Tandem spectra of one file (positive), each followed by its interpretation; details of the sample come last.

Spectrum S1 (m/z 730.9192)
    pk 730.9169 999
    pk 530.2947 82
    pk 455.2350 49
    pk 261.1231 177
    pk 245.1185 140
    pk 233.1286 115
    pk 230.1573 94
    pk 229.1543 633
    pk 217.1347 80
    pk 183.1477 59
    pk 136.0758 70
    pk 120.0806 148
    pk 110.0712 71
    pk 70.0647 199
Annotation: By mass alone: 136.0758 C8H10NO+, 120.0806 C8H10N+, 110.0712 C5H8N3+, 70.0647 C4H8N+. Formula: undetermined. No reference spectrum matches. Retention time: 7.5 min.

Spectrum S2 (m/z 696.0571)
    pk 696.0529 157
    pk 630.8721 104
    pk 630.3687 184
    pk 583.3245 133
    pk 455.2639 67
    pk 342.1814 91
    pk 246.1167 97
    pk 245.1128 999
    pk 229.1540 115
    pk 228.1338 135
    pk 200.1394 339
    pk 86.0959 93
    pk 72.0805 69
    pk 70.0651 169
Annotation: By mass alone: 86.0959 C5H12N+, 72.0805 C4H10N+, 70.0651 C4H8N+. Formula: undetermined. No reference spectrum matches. Retention time: 7.0 min.

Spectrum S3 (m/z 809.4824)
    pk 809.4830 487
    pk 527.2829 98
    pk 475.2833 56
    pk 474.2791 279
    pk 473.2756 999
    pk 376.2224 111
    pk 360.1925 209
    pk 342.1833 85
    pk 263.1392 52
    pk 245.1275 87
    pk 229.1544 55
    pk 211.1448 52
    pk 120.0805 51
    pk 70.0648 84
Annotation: By mass alone: 120.0805 C8H10N+, 70.0648 C4H8N+. Formula: undetermined. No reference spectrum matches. Retention time: 7.4 min.

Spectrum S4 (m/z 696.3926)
    pk 696.3903 210 <C32H54N7O10+ precursor>
    pk 630.8705 104
    pk 630.3704 164 <C29H52N5O10+ (C3H2N2 lost)>
    pk 583.3232 175
    pk 455.2647 77
    pk 342.1808 102 <C19H24N3O3+>
    pk 263.1374 76
    pk 246.1161 135
    pk 245.1128 999 <C10H17N2O5+>
    pk 229.1537 122 <C11H21N2O3+>
    pk 228.1345 176 <C10H18N3O3+>
    pk 200.1386 315 <C9H18N3O2+>
    pk 86.0961 79 <C5H12N+>
    pk 70.0646 169 <C4H8N+>
Annotation: Tentative composition C32H54N7O10+. This scan alone may not settle the call. Retention time: 7.0 min.

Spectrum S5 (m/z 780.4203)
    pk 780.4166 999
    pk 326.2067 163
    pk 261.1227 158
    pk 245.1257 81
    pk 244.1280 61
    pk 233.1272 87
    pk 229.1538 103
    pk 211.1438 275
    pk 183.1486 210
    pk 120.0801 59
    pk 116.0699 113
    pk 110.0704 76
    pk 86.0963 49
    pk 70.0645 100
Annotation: By mass alone: 120.0801 C8H10N+, 116.0699 C5H10NO2+, 110.0704 C5H8N3+, 86.0963 C5H12N+, 70.0645 C4H8N+. Formula: undetermined. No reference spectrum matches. Retention time: 6.5 min.

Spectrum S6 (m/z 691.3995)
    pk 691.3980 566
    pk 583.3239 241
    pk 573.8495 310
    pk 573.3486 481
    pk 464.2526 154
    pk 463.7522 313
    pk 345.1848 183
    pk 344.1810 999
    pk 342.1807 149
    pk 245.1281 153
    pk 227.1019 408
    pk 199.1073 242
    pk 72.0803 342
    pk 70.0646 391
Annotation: By mass alone: 72.0803 C4H10N+, 70.0646 C4H8N+. Formula: undetermined. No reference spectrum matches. Retention time: 7.5 min.

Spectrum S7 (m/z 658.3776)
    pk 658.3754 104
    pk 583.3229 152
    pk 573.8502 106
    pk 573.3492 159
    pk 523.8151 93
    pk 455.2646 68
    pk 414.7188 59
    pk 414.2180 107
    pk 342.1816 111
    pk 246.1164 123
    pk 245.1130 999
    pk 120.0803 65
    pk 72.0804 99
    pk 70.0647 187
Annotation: By mass alone: 120.0803 C8H10N+, 72.0804 C4H10N+, 70.0647 C4H8N+. Formula: undetermined. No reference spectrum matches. Retention time: 6.9 min.

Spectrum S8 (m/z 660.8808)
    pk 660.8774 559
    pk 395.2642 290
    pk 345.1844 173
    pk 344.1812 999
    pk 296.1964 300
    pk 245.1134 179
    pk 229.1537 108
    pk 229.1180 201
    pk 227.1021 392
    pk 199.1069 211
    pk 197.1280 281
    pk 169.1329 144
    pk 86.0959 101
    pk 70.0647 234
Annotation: By mass alone: 86.0959 C5H12N+, 70.0647 C4H8N+. Formula: undetermined. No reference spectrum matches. Retention time: 6.6 min.

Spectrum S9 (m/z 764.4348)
    pk 764.4313 950 <C38H59N7NaO8+ precursor>
    pk 753.9438 69
    pk 753.4375 144
    pk 752.9386 109
    pk 707.8907 94
    pk 707.3891 101 <C36H54N5NaO8+•>
    pk 361.1938 277
    pk 360.1904 999
    pk 264.1417 71
    pk 263.1377 305
    pk 229.1548 181 <C11H21N2O3+>
    pk 211.1443 129 <C11H19N2O2+>
    pk 183.1480 154
    pk 70.0644 177 <C4H8N+>
Annotation: Tentative composition C38H59N7NaO8+. Another ion of the same compound would help confirm this. Retention time: 6.6 min.

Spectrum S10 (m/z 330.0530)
    pk 330.0540 185 <C15H12N3O4S+ precursor>
    pk 313.2487 61
    pk 284.0502 83
    pk 273.0338 61 <C13H9N2O3S+ (C2H3NO lost)>
    pk 187.0169 52
    pk 175.1191 58
    pk 158.0916 69
    pk 145.0475 104
    pk 144.0442 999 <C9H6NO+ (*C(=O)c1c[nH]c2ccccc12)>
    pk 141.0112 176 <C5H5N2OS+>
    pk 116.0701 132
    pk 115.0863 245
    pk 111.9852 161 <C4H2NOS+>
    pk 70.0647 190
Annotation: Likely Indolokine A3, O=C(O)CNC(=O)c1csc(C(=O)c2c[nH]c3ccccc23)n1 (C15H11N3O4S, [M+H]+). Retention time: 6.9 min.
Possible structures for C15H11N3O4S [M+H]+ (probability): 76% Indolokine A3, O=C(O)CNC(=O)c1csc(C(=O)c2c[nH]c3ccccc23)n1; 24% something else

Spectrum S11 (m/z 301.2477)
    pk 301.2488 999 <C16H33N2O3+ precursor>
    pk 284.2238 21
    pk 283.2386 41 <C16H31N2O2+ (H2O lost)>
    pk 238.2170 29
    pk 147.1128 174 <C6H15N2O2+>
    pk 131.0887 21
    pk 130.0861 309 <C6H12NO2+>
    pk 129.1021 342 <C6H13N2O+>
    pk 95.0855 46 <C7H11+>
    pk 85.1009 34
    pk 85.0840 49
    pk 84.0805 891 <C5H10N+>
    pk 81.0695 23
    pk 71.0852 20
Annotation: Tentatively Lys-C10:0, CCCCCCCCCC(=O)NC(CCCCN)C(=O)O (C16H32N2O3, [M+H]+). Retention time: 6.5 min.
Possible structures for C16H32N2O3 [M+H]+ (probability): 66% Lys-C10:0, CCCCCCCCCC(=O)NC(CCCCN)C(=O)O; 34% something else

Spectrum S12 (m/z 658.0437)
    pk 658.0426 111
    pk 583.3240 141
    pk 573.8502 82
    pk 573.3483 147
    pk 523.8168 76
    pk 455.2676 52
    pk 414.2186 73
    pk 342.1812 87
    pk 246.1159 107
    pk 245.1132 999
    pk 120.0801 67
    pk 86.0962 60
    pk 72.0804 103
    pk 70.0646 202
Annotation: By mass alone: 120.0801 C8H10N+, 86.0962 C5H12N+, 72.0804 C4H10N+, 70.0646 C4H8N+. Formula: undetermined. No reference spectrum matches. Retention time: 6.9 min.

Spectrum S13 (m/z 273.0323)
    pk 273.0342 135 <C13H9N2O3S+ precursor>
    pk 271.2384 55
    pk 212.2030 45
    pk 145.1351 49
    pk 145.0476 119
    pk 144.0448 999 <C9H6NO+ (*C(=O)c1c[nH]c2ccccc12)>
    pk 129.9958 61 <C4H4NO2S+ (*c1nc(C(=O)O)cs1)>
    pk 116.0500 39
    pk 111.9848 125 <C4H2NOS+>
Annotation: Likely Indolokine A5, O=C(O)c1csc(C(=O)c2c[nH]c3ccccc23)n1 (C13H8N2O3S, [M+H]+). Retention time: 7.1 min.
Possible structures for C13H8N2O3S [M+H]+ (probability): 74% Indolokine A5, O=C(O)c1csc(C(=O)c2c[nH]c3ccccc23)n1; 3% 1H-indole-3-carbonyl 1,3-thiazole-4-carboxylate, O=C(OC(=O)c1c[nH]c2ccccc12)c1cscn1; 23% something else

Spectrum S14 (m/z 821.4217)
    pk 821.4190 999 <C41H57N8O10+ precursor>
    pk 818.9974 162
    pk 818.4961 119
    pk 457.2090 113
    pk 429.2136 209
    pk 365.2186 122
    pk 360.1923 108
    pk 337.2239 298 <C17H29N4O3+>
    pk 252.1337 113 <C12H18N3O3+>
    pk 213.0870 97
    pk 185.0924 115 <C8H13N2O3+>
    pk 183.1493 189
    pk 155.0809 158 <C7H11N2O2+>
    pk 70.0650 106 <C4H8N+>
Annotation: Tentative composition C41H57N8O10+. Retention time: 6.9 min.

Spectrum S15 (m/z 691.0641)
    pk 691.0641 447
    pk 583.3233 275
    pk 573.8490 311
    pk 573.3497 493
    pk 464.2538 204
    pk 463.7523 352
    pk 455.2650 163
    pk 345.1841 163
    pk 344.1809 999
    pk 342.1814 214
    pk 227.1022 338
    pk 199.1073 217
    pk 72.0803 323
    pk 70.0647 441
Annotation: By mass alone: 72.0803 C4H10N+, 70.0647 C4H8N+. Formula: undetermined. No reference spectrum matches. Retention time: 7.5 min.

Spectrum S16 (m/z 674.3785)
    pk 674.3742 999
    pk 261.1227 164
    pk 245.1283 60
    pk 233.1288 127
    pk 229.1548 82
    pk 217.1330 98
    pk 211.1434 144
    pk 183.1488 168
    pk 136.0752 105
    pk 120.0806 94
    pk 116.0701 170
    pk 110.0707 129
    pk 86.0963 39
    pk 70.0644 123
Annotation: By mass alone: 120.0806 C8H10N+, 116.0701 C5H10NO2+, 110.0707 C5H8N3+, 86.0963 C5H12N+, 70.0644 C4H8N+. Formula: undetermined. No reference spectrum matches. Retention time: 6.7 min.

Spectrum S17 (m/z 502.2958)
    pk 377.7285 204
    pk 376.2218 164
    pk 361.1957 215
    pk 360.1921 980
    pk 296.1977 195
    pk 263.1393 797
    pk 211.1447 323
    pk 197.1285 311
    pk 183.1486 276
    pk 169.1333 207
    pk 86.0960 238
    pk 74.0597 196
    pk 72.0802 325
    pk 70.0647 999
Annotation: By mass alone: 86.0960 C5H12N+, 74.0597 C3H8NO+, 72.0802 C4H10N+, 70.0647 C4H8N+. Formula: undetermined. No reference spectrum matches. Retention time: 6.8 min.

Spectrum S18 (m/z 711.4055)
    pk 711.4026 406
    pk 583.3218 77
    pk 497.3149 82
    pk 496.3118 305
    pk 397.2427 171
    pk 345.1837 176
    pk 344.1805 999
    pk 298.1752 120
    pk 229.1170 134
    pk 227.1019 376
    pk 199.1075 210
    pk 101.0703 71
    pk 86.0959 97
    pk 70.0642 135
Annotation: By mass alone: 101.0703 C4H9N2O+, 86.0959 C5H12N+, 70.0642 C4H8N+. Formula: undetermined. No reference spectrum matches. Retention time: 6.6 min.

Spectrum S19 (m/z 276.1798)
    pk 276.1810 171 <C13H26NO5+ precursor>
    pk 274.1651 202
    pk 150.0760 999 <C5H12NO4+>
    pk 148.0603 216 <C5H10NO4+>
    pk 144.0447 211
    pk 132.0656 133 <C5H10NO3+>
    pk 130.0498 443 <C5H8NO3+>
    pk 127.1122 189 <C8H15O+>
    pk 115.0394 63 <C5H7O3+>
    pk 112.0391 227 <C5H6NO2+>
    pk 104.0706 180 <C4H10NO2+>
    pk 86.0594 135 <C4H8NO+>
    pk 71.0488 82 <C4H7O+>
    pk 69.0328 58 <C4H5O+>
Annotation: Tentative composition C13H26NO5+. Retention time: 6.5 min.

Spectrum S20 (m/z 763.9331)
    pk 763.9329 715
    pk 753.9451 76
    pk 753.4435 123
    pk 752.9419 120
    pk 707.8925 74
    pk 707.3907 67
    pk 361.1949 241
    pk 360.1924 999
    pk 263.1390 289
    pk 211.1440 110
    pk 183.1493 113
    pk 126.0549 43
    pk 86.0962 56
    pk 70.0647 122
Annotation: By mass alone: 86.0962 C5H12N+, 70.0647 C4H8N+. Formula: undetermined. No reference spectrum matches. Retention time: 6.8 min.

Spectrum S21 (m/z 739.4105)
    pk 739.4122 192 <C37H55N8O8+ precursor>
    pk 512.2692 93
    pk 511.2664 293
    pk 439.2914 207
    pk 398.1820 109
    pk 302.1335 77
    pk 301.1295 469 <C15H17N4O3+>
    pk 274.1374 123
    pk 273.1349 779 <C14H17N4O2+>
    pk 230.1594 108
    pk 229.1546 999 <C11H21N2O3+>
    pk 211.1443 99 <C11H19N2O2+>
    pk 183.1495 218
    pk 70.0649 201 <C4H8N+>
Annotation: Likely formula C37H54N8O8 ([M+H]+, ion C37H55N8O8+). Retention time: 8.2 min.

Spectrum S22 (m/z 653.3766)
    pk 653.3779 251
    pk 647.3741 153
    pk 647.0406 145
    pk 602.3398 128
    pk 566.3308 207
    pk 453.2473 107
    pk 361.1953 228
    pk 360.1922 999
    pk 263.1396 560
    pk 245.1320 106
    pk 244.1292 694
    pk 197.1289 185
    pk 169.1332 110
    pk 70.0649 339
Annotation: By mass alone: 70.0649 C4H8N+. Formula: undetermined. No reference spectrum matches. Retention time: 6.8 min.

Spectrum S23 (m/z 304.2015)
    pk 304.2013 999 <C17H26N3O2+ precursor>
    pk 275.1643 70
    pk 249.1433 107
    pk 248.1388 728 <C13H18N3O2+ (C4H8 lost)>
    pk 219.0988 129
    pk 218.0919 128 <C11H12N3O2+ (C6H14 lost)>
    pk 190.0980 70 <C10H12N3O+>
    pk 137.0709 53 <C7H9N2O+>
Annotation: Likely formula C17H25N3O2 ([M+H]+, ion C17H26N3O2+). Retention time: 8.1 min.

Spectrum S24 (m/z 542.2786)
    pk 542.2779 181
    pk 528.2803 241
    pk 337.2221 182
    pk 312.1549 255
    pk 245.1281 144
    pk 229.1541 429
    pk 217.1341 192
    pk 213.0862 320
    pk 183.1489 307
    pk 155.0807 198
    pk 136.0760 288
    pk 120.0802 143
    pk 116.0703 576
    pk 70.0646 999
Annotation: By mass alone: 136.0760 C8H10NO+, 120.0802 C8H10N+, 116.0703 C5H10NO2+, 70.0646 C4H8N+. Formula: undetermined. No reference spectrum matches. Retention time: 7.7 min.

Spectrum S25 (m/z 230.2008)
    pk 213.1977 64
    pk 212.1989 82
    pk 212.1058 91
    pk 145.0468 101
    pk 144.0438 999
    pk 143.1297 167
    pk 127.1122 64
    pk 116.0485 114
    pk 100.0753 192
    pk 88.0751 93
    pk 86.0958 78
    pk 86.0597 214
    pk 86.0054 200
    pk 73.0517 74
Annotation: Formula: undetermined. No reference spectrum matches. Retention time: 7.5 min.

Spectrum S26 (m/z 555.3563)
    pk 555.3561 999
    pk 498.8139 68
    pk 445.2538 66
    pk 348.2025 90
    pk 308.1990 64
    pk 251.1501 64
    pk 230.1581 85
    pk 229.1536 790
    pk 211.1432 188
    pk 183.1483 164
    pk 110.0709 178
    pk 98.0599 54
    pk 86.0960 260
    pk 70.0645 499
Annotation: By mass alone: 110.0709 C5H8N3+, 98.0599 C5H8NO+, 86.0960 C5H12N+, 70.0645 C4H8N+. Formula candidates: C28H51N4O5S+, score 0.15. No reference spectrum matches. Retention time: 6.7 min.

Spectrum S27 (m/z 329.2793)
    pk 329.2799 915 <C18H37N2O3+ precursor>
    pk 311.2688 32
    pk 147.1129 145 <C6H15N2O2+>
    pk 131.0895 26
    pk 130.0861 377 <C6H12NO2+>
    pk 129.1020 298 <C6H13N2O+>
    pk 109.1020 20
    pk 95.0857 56 <C7H11+>
    pk 85.1010 26
    pk 85.0840 55
    pk 84.0806 999 <C5H10N+>
Annotation: Tentatively Lauroyl Lysine, CCCCCCCCCCCC(=O)NCCCCC(N)C(=O)O or a related isomer (C18H36N2O3, [M+H]+). Retention time: 8.2 min.
Possible structures for C18H36N2O3 [M+H]+ (probability): 63% Lauroyl Lysine, CCCCCCCCCCCC(=O)NCCCCC(N)C(=O)O; 10% Lys-C12:0, CCCCCCCCCCCC(=O)NC(CCCCN)C(=O)O; 27% something else

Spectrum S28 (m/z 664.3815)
    pk 664.3783 407 <C35H50N7O6+ precursor>
    pk 474.2776 94
    pk 473.2742 295 <C25H37N4O5+>
    pk 245.1281 92 <C14H17N2O2+>
    pk 230.1571 112
    pk 229.1538 999 <C11H21N2O3+>
    pk 218.1370 28
    pk 217.1327 219 <C13H17N2O+>
    pk 193.1161 45
    pk 192.1123 363 <C10H14N3O+>
    pk 183.1488 33
    pk 165.1201 33
    pk 164.1176 327 <C9H14N3+>
    pk 70.0645 229 <C4H8N+>
Annotation: Likely formula C35H49N7O6 ([M+H]+, ion C35H50N7O6+). Class: Carboxylic acids and derivatives. Retention time: 7.7 min.

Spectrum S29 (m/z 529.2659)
    pk 380.1605 233 <C21H22N3O4+>
    pk 284.1087 92
    pk 283.1074 581 <C16H15N2O3+>
    pk 256.1152 119
    pk 255.1124 998 <C15H15N2O2+>
    pk 230.1568 61
    pk 229.1547 497 <C11H21N2O3+>
    pk 228.1207 126
    pk 227.1176 999 <C14H15N2O+>
    pk 155.0812 92 <C7H11N2O2+>
    pk 130.0645 177 <C9H8N+>
    pk 127.0865 106 <C6H11N2O+>
    pk 116.0708 101 <C5H10NO2+>
    pk 70.0645 274 <C4H8N+>
Annotation: Tentative composition C27H37N4O7+. Another ion of the same compound would help confirm this. Retention time: 6.6 min.

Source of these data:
Organism or sample type: Burkholderia
MS platform: impact
This injection: extract: solid-phase extraction; medium: LB; time: 24 h; strain: Burkholderia cenocepacia K56-2
Project: Burkholderia trimethoprim LB
